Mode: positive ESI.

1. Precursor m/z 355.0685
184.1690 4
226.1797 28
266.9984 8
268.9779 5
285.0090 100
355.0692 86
Likely siloxane background ion. Elutes at 17.8 min.

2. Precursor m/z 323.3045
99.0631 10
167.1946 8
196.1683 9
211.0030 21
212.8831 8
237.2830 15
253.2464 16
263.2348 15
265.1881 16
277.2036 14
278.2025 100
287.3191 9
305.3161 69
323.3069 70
Composition C20H39N2O+; not identified further. Another ion of the same compound would help confirm this. Much of the strong signal is not assigned to this ion. Elutes at 18.5 min.

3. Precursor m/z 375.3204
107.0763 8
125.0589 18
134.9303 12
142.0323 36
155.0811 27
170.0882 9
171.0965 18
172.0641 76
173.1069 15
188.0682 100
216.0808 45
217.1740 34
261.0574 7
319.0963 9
By mass alone: 173.1069 C11H13N2+, 155.0811 C7H11N2O2+. Elutes at 18.5 min.

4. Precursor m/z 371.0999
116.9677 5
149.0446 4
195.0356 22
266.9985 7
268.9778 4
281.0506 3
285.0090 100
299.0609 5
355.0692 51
Likely siloxane background ion. Elutes at 18.7 min.

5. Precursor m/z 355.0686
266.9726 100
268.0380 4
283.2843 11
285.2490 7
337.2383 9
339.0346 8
Likely inorganic or metal-containing ion. Elutes at 18.9 min.

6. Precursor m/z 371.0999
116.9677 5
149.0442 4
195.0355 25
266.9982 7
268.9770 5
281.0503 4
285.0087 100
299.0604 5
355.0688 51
Likely siloxane background ion. Elutes at 19.8 min.

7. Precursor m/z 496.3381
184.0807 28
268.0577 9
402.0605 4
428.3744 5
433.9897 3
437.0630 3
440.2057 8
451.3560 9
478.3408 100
Ion formula probably C24H51NO7P+. Much of the strong signal is not assigned to this ion. Elutes at 20.0 min.

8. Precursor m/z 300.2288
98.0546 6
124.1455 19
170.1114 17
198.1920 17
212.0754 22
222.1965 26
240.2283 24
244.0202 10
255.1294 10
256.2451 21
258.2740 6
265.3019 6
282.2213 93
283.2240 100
Composition C18H31NNaO+; not identified further. Another ion of the same compound would help confirm this. Elutes at 20.1 min.

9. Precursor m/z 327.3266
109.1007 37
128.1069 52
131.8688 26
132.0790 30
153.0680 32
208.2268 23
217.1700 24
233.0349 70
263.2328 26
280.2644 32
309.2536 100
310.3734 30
By mass alone: 109.1007 C8H13+. Elutes at 20.8 min.

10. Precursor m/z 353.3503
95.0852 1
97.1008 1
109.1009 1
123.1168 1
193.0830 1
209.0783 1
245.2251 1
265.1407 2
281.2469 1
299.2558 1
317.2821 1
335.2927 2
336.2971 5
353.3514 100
By mass alone: 123.1168 C9H15+, 109.1009 C8H13+, 97.1008 C7H13+, 95.0852 C7H11+. Elutes at 20.9 min.

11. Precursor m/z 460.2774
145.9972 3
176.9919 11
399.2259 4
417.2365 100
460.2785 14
A weak lead: LPE O-16:1, C21H44NO6P, [M+Na]+. Elutes at 21.1 min.
Peak assignments: 176.9919 C3H7NaO5P+; 417.2365 C19H39NaO6P+; 460.2785 precursor

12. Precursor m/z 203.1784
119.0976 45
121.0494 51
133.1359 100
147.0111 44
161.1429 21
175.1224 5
Composition C15H23+; not identified further. This scan alone may not settle the call. Much of the strong signal is not assigned to this ion. Elutes at 21.1 min.

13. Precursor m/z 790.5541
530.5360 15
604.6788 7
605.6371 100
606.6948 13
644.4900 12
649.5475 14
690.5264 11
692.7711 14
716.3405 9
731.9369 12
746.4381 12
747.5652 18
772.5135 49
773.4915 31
Ion formula probably C42H81NO10P+. This scan alone may not settle the call. Much of the strong signal is not assigned to this ion. Elutes at 21.7 min.

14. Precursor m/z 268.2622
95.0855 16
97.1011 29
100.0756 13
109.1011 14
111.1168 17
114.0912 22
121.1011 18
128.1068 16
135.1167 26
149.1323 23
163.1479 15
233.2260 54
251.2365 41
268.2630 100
A weak lead: FA 17:1 amide, C17H33NO, [M+H]+. Elutes at 21.8 min.
Peak assignments: 95.0855 C7H11+; 97.1011 C7H13+; 100.0756 C5H10NO+; 109.1011 C8H13+; 111.1168 C8H15+; 114.0912 C6H12NO+; 121.1011 C9H13+; 128.1068 C7H14NO+; 135.1167 C10H15+; 233.2260 C17H29+; 251.2365 C17H31O+; 268.2630 precursor

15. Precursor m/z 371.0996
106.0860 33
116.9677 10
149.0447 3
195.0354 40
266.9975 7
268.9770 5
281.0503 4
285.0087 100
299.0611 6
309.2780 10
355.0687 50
Likely siloxane background ion. Elutes at 21.9 min.

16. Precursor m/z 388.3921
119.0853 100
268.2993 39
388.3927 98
C27H50N+; most likely C27H50N as [M]+. No structure assigned. Elutes at 22.1 min.
Possible structures for C27H50N [M]+ (probability): (4-ethylphenyl)methyl-hexadecyl-dimethylazanium, CCCCCCCCCCCCCCCC[N+](C)(C)Cc1ccc(CC)cc1: 0.30; none of these: 0.70
Peak assignments: 119.0853 C9H11+; 268.2993 C18H38N+; 388.3927 precursor

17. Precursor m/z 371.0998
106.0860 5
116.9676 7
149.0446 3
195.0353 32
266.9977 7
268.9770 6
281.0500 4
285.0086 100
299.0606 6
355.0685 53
Likely siloxane background ion. Elutes at 23.0 min.

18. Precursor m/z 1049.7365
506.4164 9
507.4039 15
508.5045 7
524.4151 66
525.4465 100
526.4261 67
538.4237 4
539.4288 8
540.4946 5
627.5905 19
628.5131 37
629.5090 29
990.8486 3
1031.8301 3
Composition C52H109N2O14P2+; not identified further. The selected precursor is its M+2 isotope peak. Elutes at 23.2 min.

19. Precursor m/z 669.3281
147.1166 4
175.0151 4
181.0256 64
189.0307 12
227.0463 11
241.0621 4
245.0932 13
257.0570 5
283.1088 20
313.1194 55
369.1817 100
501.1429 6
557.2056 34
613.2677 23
Mass differences fit C4H8 to 613.2677. Candidate ion formulas, none certain: C41H46N2NaO5+ 0.14. Elutes at 23.3 min.

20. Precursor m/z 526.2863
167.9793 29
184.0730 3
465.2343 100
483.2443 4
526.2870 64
Candidate ion formulas, none certain: C27H41N3NaO6+ 0.12. Elutes at 23.9 min.

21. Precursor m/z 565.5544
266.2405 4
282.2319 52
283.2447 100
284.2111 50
Ion formula probably C36H71N2O2+. The selected precursor is its M+2 isotope peak. Elutes at 24.0 min.

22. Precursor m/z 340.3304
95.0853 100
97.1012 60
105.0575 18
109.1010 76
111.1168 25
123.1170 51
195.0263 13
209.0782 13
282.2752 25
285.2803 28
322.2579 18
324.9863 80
By mass alone: 123.1170 C9H15+, 111.1168 C8H15+, 109.1010 C8H13+, 97.1012 C7H13+, 95.0853 C7H11+. Elutes at 24.0 min.

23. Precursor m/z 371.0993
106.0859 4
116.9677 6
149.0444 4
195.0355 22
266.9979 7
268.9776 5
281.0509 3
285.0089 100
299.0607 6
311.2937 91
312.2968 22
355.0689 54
Likely siloxane background ion. Elutes at 24.6 min.

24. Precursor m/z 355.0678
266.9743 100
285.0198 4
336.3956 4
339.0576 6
Likely inorganic or metal-containing ion. Elutes at 24.7 min.

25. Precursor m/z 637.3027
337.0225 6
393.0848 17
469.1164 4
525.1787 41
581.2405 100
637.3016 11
Mass differences fit C4H8 to 581.2405. Candidate ion formulas, none certain: C29H49O15+ 0.73. If right, neutral C29H48O15, [M+H]+. Under C29H49O15+: main product ions: 581.2405 C25H41O15+, 525.1787 C21H33O15+, 469.1164 C17H25O15+, 393.0848 C11H21O15+, 337.0225 C7H13O15+. Elutes at 24.8 min.

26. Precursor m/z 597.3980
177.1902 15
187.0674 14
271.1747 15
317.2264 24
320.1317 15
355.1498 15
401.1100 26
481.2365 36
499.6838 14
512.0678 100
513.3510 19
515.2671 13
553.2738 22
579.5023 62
Ion formula probably C34H53N4O5+. Another ion of the same compound would help confirm this. Elutes at 25.0 min.

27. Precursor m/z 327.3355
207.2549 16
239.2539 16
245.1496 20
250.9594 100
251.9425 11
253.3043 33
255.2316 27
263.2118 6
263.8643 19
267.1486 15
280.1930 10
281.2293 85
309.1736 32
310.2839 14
Composition C20H43N2O+; not identified further. This scan alone may not settle the call. Much of the strong signal is not assigned to this ion. Elutes at 25.5 min.

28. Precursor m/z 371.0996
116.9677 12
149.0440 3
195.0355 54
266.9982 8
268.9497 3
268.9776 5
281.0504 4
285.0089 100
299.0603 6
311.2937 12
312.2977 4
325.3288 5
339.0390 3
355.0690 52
Likely siloxane background ion. Elutes at 25.7 min.

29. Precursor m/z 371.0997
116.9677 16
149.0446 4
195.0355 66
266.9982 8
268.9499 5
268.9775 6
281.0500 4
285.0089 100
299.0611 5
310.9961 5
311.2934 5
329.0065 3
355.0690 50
Likely siloxane background ion. Elutes at 26.8 min.

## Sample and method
Organism: Mus musculus
Acquired on: LTQ Orbitrap Velos
Study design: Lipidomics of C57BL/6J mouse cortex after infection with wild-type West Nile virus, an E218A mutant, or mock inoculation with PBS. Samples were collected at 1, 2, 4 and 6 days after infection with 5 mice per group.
Run details: strain: C57BL/6J; extract: MPLEx chloroform/methanol, lipid phase; material: brain cortex; method: LC-MS/MS lipidomics, positive mode, C18 150 mm; treatment: mock (PBS); time: 2 days
Study: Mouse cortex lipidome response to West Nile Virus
Tags: omics, lipidomics, WNV
Repository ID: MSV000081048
